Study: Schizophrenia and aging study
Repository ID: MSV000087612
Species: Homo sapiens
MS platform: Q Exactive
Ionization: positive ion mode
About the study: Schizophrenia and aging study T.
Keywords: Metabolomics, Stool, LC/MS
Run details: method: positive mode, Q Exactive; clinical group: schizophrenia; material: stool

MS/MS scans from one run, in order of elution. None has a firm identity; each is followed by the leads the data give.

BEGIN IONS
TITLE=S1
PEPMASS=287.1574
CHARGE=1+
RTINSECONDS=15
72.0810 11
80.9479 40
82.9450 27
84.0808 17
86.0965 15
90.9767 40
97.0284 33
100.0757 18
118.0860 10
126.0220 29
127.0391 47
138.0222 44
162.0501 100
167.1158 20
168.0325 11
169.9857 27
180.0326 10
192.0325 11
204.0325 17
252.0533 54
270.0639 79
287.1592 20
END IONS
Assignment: Composition C11H24N2NaO5+; not identified further. Another ion of the same compound would help confirm this.

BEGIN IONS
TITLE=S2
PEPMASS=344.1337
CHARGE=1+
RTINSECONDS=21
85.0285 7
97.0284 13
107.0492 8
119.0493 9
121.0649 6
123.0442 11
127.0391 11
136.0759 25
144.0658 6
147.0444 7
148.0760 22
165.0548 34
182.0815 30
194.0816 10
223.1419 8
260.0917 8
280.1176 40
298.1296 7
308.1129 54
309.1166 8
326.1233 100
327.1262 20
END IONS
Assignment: [M+H]+ of C15H21NO8; probably N-Fructosyl tyrosine, O=C(O)C(Cc1ccc(O)cc1)NCC1(O)OC(CO)C(O)C1O or a near isomer. Class: Carboxylic acids and derivatives. Confidence 0.82.
Assigned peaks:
326.1233 C15H20NO7+ (loss of H2O)
308.1129 C15H18NO6+ (loss of 2 H2O)
298.1296 C14H20NO6+ (loss of CH2O2)
280.1176 C14H18NO5+ (loss of CH2O2 + H2O)
260.0917 C14H14NO4+ (loss of CH8O4)
194.0816 C10H12NO3+ (loss of C5H10O5)
182.0815 C9H12NO3+ (loss of C6H10O5)
165.0548 C9H9O3+ (loss of C6H13NO5)
148.0760 C9H10NO+ (loss of C6H12O7)
147.0444 C9H7O2+ (loss of C6H15NO6)
144.0658 C6H10NO3+
136.0759 C8H10NO+
127.0391 C6H7O3+
123.0442 C7H7O2+
121.0649 C8H9O+
119.0493 C8H7O+
107.0492 C7H7O+
97.0284 C5H5O2+
85.0285 C4H5O2+
Structure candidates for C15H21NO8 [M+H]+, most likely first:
0.18 N-(1-deoxy-fructopyranos-1-yl)-tyrosine betaine, O=C(O)C(Cc1ccc(O)cc1)NCC1(O)OCC(O)C(O)C1O
0.17 N-Fructosyl tyrosine, O=C(O)C(Cc1ccc(O)cc1)NCC1(O)OC(CO)C(O)C1O
0.03 O=C(O)C(Cc1ccc(O)cc1)NCC(=O)C(O)C(O)C(O)CO
0.62 something else

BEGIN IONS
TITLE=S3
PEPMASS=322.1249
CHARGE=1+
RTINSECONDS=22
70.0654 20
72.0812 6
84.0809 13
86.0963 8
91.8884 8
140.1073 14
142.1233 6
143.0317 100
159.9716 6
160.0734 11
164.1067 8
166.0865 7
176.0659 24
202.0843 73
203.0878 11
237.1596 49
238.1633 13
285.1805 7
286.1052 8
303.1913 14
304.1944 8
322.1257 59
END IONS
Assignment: Precursor loses C6H10O4 to 176.0659. Low-mass fragments fit 142.1233 C8H16NO+, 140.1073 C8H14NO+, 86.0963 C5H12N+, 84.0809 C5H10N+, 72.0812 C4H10N+, 70.0654 C4H8N+. Possible markers: 70.0654 (proline immonium). No confident formula. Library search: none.

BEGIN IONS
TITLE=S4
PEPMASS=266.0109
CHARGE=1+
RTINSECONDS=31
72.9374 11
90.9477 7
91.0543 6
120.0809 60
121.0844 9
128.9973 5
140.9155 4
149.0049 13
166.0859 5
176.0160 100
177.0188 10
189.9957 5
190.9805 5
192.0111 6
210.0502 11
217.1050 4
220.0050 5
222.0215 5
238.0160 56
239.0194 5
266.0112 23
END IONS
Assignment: Precursor loses CO to 238.0160. Low-mass fragments fit 91.0543 C7H7+. No confident formula. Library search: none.

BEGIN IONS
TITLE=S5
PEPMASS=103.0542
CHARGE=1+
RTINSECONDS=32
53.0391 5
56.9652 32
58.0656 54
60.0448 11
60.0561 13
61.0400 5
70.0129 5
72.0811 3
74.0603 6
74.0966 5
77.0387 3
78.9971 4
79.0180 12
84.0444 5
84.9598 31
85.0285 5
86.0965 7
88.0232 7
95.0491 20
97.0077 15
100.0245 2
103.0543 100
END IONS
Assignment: Low-mass fragments fit 53.0391 C4H5+. No confident formula. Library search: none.

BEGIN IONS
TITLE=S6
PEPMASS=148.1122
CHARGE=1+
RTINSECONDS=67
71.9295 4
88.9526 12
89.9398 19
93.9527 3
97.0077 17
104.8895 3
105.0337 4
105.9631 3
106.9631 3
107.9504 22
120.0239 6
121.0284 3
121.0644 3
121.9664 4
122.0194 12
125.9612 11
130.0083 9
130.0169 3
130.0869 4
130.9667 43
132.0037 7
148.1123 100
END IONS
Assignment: Composition C10H14N+; not identified further. Another ion of the same compound would help confirm this. Much of the strong signal is not assigned to this ion.

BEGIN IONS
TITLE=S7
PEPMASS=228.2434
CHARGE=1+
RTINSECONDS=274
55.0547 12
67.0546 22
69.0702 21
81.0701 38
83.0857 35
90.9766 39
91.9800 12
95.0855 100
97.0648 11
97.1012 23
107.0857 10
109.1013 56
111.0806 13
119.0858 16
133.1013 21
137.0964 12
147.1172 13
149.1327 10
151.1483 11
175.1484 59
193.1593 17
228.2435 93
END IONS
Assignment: C13H30N3+; most likely C13H29N3 as [M+H]+. No structure assigned. Class: Organonitrogen compounds. A better scan would help confirm this. Confidence 0.93.
Assigned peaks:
228.2435 C13H30N3+ precursor
119.0858 C9H11+ (loss of C4H19N3)
109.1013 C8H13+ (loss of C5H17N3)
107.0857 C8H11+ (loss of C5H19N3)
97.1012 C7H13+ (loss of C6H17N3)
95.0855 C7H11+ (loss of C6H19N3)
83.0857 C6H11+ (loss of C7H19N3)
81.0701 C6H9+ (loss of C7H21N3)
69.0702 C5H9+ (loss of C8H21N3)
67.0546 C5H7+ (loss of C8H23N3)
55.0547 C4H7+ (loss of C9H23N3)
Structure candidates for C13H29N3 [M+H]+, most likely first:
0.15 Dodecylguanidine, CCCCCCCCCCCCNC(=N)N
0.85 something else

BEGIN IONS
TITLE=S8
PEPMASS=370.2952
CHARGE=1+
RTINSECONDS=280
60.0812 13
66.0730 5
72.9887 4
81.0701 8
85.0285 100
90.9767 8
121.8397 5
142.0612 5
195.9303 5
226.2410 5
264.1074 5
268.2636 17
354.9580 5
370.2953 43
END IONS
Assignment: C21H40NO4+; most likely C21H40NO4 as [M]+. No structure assigned. Class: Fatty Acyls. Confidence 0.77.
Assigned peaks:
370.2953 C21H40NO4+ precursor
268.2636 C17H34NO+ (loss of C4H6O3)
85.0285 C4H5O2+
81.0701 C6H9+
60.0812 C3H10N+

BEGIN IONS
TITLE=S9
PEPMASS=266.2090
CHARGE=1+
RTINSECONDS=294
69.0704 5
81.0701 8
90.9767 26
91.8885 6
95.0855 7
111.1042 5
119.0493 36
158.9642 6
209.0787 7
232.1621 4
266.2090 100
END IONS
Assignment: Composition C14H29NNaO2+; not identified further. Another ion of the same compound would help confirm this.

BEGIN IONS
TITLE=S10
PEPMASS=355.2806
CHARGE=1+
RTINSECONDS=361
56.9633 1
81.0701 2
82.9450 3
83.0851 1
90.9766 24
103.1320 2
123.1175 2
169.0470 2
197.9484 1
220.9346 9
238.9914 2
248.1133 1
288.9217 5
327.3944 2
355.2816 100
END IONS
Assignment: Composition C19H40NaO4+; not identified further. Another ion of the same compound would help confirm this.

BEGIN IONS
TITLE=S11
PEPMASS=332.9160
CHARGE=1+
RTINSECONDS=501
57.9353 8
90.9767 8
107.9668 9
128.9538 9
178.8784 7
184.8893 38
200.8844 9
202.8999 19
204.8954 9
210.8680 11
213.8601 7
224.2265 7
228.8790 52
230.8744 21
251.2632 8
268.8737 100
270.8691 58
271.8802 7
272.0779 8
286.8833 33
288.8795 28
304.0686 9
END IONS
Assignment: Reads as inorganic or metal-containing ion. Confidence 0.80.
